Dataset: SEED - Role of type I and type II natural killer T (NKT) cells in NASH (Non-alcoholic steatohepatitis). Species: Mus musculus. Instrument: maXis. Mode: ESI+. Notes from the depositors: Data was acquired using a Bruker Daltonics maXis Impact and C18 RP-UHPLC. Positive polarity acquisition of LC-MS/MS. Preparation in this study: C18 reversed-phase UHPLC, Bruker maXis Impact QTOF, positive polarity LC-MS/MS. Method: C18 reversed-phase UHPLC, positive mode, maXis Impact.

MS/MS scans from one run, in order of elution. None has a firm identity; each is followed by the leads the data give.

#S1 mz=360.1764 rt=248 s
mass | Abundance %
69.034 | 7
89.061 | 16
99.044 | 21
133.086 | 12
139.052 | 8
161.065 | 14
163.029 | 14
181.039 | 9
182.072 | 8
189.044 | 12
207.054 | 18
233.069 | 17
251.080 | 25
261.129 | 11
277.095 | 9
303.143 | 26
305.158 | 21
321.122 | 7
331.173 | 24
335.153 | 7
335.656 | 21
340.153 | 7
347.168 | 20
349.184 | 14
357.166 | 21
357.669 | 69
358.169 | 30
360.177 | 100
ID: Small ions: 99.044 C5H7O2+, 69.034 C4H5O+. No formula scored well. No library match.

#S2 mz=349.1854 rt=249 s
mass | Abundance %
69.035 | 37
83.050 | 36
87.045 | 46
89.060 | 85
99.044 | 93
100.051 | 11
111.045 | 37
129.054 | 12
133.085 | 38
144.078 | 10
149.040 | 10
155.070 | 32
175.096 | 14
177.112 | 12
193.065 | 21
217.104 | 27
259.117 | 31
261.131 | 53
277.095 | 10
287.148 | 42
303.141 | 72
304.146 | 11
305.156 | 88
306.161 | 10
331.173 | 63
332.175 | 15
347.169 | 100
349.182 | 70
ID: Small ions: 129.054 C6H9O3+, 100.051 C3H6N3O+, 99.044 C5H7O2+, 89.060 C4H9O2+, 87.045 C4H7O2+. No formula scored well. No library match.

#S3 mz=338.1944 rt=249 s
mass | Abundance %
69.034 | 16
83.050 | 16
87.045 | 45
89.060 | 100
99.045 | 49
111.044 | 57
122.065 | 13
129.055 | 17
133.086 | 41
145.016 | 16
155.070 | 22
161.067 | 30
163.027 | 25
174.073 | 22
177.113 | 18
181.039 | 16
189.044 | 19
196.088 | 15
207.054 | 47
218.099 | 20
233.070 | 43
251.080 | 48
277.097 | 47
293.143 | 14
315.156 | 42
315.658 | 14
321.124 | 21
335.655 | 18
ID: Small ions: 129.055 C6H9O3+, 111.044 C6H7O2+, 89.060 C4H9O2+, 69.034 C4H5O+. No formula scored well. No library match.

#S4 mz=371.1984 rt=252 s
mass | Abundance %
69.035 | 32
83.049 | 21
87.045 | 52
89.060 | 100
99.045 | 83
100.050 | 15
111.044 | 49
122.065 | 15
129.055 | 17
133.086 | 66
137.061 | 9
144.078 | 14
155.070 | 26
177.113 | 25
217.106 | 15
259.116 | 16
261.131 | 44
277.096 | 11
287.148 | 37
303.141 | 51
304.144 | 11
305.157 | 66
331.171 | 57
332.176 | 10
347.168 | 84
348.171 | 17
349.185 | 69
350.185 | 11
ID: Small ions: 129.055 C6H9O3+, 111.044 C6H7O2+, 99.045 C5H7O2+, 87.045 C4H7O2+, 83.049 C5H7O+. No formula scored well. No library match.

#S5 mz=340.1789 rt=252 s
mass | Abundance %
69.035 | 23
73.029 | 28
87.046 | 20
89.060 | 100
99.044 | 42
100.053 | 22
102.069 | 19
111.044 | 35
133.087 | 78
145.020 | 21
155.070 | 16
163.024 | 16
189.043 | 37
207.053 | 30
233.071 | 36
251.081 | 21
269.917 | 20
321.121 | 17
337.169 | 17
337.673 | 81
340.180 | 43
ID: Small ions: 111.044 C6H7O2+, 99.044 C5H7O2+, 89.060 C4H9O2+, 73.029 C3H5O2+. No formula scored well. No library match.

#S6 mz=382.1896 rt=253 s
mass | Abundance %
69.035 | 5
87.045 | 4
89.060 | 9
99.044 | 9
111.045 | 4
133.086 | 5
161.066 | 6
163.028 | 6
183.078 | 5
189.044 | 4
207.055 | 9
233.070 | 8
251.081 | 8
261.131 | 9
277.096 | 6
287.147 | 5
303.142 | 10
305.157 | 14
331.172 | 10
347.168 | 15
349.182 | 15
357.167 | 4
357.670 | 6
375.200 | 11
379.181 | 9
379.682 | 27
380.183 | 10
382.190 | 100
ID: Small ions: 111.045 C6H7O2+, 99.044 C5H7O2+, 89.060 C4H9O2+. No formula scored well. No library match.

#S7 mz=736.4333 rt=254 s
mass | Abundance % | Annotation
87.045 | 14 | C4H7O2+
89.060 | 46 | C4H9O2+
99.044 | 13 | C5H7O2+
111.044 | 17 | C6H7O2+
125.060 | 8 | C7H9O2+
129.054 | 7 | C6H9O3+
131.070 | 11 | C6H11O3+
133.086 | 100 | 
134.090 | 9 | 
137.060 | 6 | C8H9O2+
155.070 | 39 | 
173.081 | 9 | C8H13O4+
175.098 | 8 | C8H15O4+
177.113 | 41 | 
199.096 | 11 | C10H15O4+
217.108 | 7 | C10H17O5+
221.138 | 11 | C10H21O5+
239.148 | 8 | C10H23O6+
243.121 | 7 | 
261.134 | 9 | 
283.175 | 5 | C12H27O7+
287.149 | 8 | C14H23O6+
305.159 | 7 | 
331.174 | 6 | 
393.212 | 5 | C18H33O9+
719.406 | 50 | C32H63O17+
720.409 | 19 | 
736.433 | 29 | C32H66NO17+ precursor
ID: Ion formula probably C32H66NO17+.

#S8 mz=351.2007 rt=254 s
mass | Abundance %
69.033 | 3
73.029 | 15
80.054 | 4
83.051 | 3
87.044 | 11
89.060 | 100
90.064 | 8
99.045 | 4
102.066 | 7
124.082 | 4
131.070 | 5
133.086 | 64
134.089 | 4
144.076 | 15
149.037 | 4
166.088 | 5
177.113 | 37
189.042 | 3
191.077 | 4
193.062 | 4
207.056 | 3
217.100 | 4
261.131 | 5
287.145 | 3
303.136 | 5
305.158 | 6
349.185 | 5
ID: Small ions: 102.066 C3H8N3O+, 89.060 C4H9O2+, 87.044 C4H7O2+, 73.029 C3H5O2+. No formula scored well. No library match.

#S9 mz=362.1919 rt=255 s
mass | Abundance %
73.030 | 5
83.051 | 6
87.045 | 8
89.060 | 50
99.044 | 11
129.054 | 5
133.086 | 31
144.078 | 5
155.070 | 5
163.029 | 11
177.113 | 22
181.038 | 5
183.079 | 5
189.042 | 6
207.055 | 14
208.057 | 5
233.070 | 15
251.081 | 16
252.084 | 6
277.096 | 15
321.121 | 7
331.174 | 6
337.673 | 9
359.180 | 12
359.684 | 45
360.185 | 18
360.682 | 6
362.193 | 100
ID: Small ions: 129.054 C6H9O3+, 89.060 C4H9O2+. No formula scored well. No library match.

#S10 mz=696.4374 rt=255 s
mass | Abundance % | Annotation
87.044 | 6 | C4H7O2+
89.060 | 46 | C4H9O2+ (*CCOCCO)
131.070 | 6 | C6H11O3+
133.086 | 100 | 
134.090 | 8 | 
175.097 | 7 | C8H15O4+
177.112 | 41 | 
178.115 | 5 | 
221.139 | 10 | C10H21O5+ (*CCOCCOCCOCCOCCO)
265.166 | 6 | 
309.190 | 4 | 
679.412 | 24 | C30H63O16+
680.414 | 9 | 
696.439 | 19 | C30H66NO16+ precursor
ID: [M+NH4]+ of C30H62O16, probably HO-PEG15-OH, OCCOCCOCCOCCOCCOCCOCCOCCOCCOCCOCCOCCOCCOCCOCCO. Likely class: Organooxygen compounds.
Chance of each structure for C30H62O16 [M+NH4]+: HO-PEG15-OH, OCCOCCOCCOCCOCCOCCOCCOCCOCCOCCOCCOCCOCCOCCOCCO: 76% | none of these: 24%

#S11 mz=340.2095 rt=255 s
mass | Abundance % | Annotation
69.033 | 7 | C4H5O+
73.029 | 19 | C3H5O2+
80.056 | 12 | 
87.045 | 15 | C4H7O2+
89.059 | 100 | C4H9O2+
99.045 | 9 | 
102.068 | 14 | 
115.074 | 7 | 
124.079 | 11 | 
133.087 | 39 | 
177.112 | 12 | 
337.673 | 8 | 
ID: Ion formula probably C16H31NNaO5+. This ion alone may not settle the call.

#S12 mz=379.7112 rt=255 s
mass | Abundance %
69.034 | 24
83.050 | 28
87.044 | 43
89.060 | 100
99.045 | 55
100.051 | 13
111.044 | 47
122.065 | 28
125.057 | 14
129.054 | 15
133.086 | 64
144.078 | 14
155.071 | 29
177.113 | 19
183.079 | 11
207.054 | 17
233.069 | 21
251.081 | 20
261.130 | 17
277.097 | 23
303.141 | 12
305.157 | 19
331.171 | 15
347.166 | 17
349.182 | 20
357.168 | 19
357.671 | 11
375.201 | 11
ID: Small ions: 111.044 C6H7O2+, 100.051 C3H6N3O+, 99.045 C5H7O2+, 87.044 C4H7O2+. No formula scored well. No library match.

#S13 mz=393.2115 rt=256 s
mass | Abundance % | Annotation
69.034 | 18 | C4H5O+
83.050 | 20 | C5H7O+
87.044 | 53 | C4H7O2+
89.060 | 100 | C4H9O2+
99.045 | 67 | C5H7O2+
111.044 | 43 | C6H7O2+
122.065 | 16 | 
125.059 | 14 | 
129.055 | 15 | C6H9O3+
131.071 | 11 | C6H11O3+
133.086 | 62 | 
144.078 | 15 | 
155.071 | 28 | 
173.080 | 10 | 
177.112 | 20 | 
217.105 | 11 | C8H18NaO5+
261.130 | 25 | 
287.144 | 14 | 
303.141 | 32 | C12H24NaO7+
305.157 | 37 | C12H26NaO7+
331.173 | 30 | C14H28NaO7+
347.167 | 54 | 
348.170 | 13 | 
349.184 | 60 | 
350.188 | 12 | 
375.196 | 32 | 
391.192 | 69 | 
393.208 | 50 | C16H34NaO9+ precursor
ID: [M+Na]+ of C16H34O9; best candidate, uncertain: Octaethylene glycol, OCCOCCOCCOCCOCCOCCOCCOCCO.

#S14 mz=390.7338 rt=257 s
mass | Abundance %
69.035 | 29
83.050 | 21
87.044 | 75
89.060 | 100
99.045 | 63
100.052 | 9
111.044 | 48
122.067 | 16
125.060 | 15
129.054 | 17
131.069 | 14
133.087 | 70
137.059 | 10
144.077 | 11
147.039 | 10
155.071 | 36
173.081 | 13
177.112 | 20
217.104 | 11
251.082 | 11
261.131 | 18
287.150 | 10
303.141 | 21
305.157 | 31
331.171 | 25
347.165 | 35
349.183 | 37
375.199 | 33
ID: Small ions: 173.081 C8H13O4+, 144.077 C5H10N3O2+, 125.060 C7H9O2+, 111.044 C6H7O2+, 99.045 C5H7O2+, 87.044 C4H7O2+, 83.050 C5H7O+. No formula scored well. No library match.

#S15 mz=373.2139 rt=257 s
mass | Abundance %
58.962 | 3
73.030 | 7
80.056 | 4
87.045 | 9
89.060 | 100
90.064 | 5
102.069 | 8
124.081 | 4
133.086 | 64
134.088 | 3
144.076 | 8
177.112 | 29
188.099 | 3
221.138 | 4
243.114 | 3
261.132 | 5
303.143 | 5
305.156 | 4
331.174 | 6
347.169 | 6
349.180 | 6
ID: Reads as magnesium adduct ion (MgC17H35NO4S+).

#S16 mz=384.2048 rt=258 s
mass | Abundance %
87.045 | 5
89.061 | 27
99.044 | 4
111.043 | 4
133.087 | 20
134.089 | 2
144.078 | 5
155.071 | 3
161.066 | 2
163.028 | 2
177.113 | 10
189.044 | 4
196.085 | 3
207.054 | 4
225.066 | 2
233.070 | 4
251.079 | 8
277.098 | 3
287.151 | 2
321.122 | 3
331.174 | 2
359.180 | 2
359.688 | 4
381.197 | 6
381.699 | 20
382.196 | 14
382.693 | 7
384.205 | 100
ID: Small ions: 99.044 C5H7O2+. No formula scored well. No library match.

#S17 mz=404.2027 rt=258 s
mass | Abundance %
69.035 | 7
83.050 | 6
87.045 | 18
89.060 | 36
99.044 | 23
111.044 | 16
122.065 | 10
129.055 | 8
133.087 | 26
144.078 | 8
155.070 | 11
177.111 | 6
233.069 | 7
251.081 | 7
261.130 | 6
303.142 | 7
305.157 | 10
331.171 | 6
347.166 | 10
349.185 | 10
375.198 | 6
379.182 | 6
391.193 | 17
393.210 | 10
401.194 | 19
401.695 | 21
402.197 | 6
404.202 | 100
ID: Small ions: 111.044 C6H7O2+, 99.044 C5H7O2+, 89.060 C4H9O2+. No formula scored well. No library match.

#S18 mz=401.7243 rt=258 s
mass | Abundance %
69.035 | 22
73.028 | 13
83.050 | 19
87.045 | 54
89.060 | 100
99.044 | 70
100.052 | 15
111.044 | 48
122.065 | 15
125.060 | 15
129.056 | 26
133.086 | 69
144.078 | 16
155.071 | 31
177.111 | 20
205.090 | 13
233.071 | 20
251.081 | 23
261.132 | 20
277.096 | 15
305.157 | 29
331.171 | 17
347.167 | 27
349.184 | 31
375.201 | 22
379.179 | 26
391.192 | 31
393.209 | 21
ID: Small ions: 125.060 C7H9O2+, 111.044 C6H7O2+, 99.044 C5H7O2+, 89.060 C4H9O2+, 87.045 C4H7O2+, 83.050 C5H7O+, 73.028 C3H5O2+. No formula scored well. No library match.

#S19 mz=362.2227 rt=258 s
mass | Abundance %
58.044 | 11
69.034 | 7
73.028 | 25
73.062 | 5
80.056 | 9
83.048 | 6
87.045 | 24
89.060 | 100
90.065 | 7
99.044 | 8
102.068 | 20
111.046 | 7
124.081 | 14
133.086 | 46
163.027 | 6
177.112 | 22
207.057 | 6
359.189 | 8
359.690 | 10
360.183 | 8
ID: Small ions: 99.044 C5H7O2+, 89.060 C4H9O2+, 73.028 C3H5O2+. No formula scored well. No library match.
